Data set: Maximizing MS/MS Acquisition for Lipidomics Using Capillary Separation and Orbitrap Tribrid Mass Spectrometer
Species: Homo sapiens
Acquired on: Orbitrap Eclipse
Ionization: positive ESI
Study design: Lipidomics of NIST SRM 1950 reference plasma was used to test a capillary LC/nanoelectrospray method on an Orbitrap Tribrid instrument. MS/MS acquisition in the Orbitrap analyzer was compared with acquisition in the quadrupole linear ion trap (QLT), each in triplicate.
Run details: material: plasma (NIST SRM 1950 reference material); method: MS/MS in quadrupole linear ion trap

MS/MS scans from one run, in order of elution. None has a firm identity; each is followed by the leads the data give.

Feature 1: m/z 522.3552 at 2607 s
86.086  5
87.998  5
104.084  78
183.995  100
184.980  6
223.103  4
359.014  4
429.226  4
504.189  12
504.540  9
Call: Best ion formula, uncertain: C26H53NO7P+.

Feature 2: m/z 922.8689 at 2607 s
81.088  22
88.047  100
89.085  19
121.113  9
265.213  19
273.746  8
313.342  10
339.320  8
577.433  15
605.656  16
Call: Best ion formula, uncertain: C58H114NO6+. What was isolated is the M+2 isotope of that ion.

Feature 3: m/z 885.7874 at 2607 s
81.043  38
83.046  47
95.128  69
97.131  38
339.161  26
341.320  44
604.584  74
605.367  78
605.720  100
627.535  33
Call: Best ion formula, uncertain: C52H105N2O8+. A better scan would help confirm this.

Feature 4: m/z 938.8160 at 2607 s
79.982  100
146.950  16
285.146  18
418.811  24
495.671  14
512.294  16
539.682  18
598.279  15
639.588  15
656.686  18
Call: Best ion formula, uncertain: C60H108NO6+. Some main peaks are unassigned, so the spectrum may be mixed.

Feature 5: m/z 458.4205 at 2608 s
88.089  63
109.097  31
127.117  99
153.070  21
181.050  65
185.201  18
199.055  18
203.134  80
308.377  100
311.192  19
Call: Best ion formula, uncertain: C27H56NO4+. Some main peaks are unassigned, so the spectrum may be mixed.

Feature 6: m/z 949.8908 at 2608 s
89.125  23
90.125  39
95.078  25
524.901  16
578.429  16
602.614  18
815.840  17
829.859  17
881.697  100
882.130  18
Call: Best ion formula, uncertain: C59H117N2O6+. This ion alone may not settle the call. Some main peaks are unassigned, so the spectrum may be mixed.

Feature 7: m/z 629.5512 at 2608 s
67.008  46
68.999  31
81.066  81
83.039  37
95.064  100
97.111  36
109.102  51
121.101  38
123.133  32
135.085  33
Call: Best ion formula, uncertain: C41H73O4+.

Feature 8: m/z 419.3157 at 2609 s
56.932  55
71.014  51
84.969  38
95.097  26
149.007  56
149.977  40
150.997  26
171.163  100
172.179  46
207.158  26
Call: Best ion formula, uncertain: C26H43O4+. Some main peaks are unassigned, so the spectrum may be mixed.

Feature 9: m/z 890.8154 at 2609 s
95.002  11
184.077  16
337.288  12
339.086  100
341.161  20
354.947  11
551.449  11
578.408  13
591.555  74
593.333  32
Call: Best ion formula, uncertain: C56H108NO6+.

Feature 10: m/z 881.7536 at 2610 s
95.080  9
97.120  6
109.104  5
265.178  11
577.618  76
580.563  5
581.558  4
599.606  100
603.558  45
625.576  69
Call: Best ion formula, uncertain: C55H102NaO6+. A better scan would help confirm this.

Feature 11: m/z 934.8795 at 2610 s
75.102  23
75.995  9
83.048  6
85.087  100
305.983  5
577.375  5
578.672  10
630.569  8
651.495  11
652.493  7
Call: Best ion formula, uncertain: C59H116NO6+.

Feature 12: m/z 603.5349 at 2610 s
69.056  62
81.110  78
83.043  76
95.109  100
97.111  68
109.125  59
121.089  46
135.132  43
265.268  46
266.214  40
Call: Best ion formula, uncertain: C39H71O4+. Some main peaks are unassigned, so the spectrum may be mixed.

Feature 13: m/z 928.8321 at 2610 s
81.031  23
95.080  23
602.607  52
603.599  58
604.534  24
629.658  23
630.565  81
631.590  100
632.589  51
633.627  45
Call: The ion is C59H110NO6+.

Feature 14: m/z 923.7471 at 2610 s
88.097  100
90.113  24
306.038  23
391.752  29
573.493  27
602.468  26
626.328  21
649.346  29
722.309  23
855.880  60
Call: Best ion formula, uncertain: C57H104KO6+. This ion alone may not settle the call. Some main peaks are unassigned, so the spectrum may be mixed.

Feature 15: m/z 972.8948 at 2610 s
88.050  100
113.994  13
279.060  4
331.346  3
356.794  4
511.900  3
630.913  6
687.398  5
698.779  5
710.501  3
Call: Best ion formula, uncertain: C62H118NO6+. Some main peaks are unassigned, so the spectrum may be mixed.
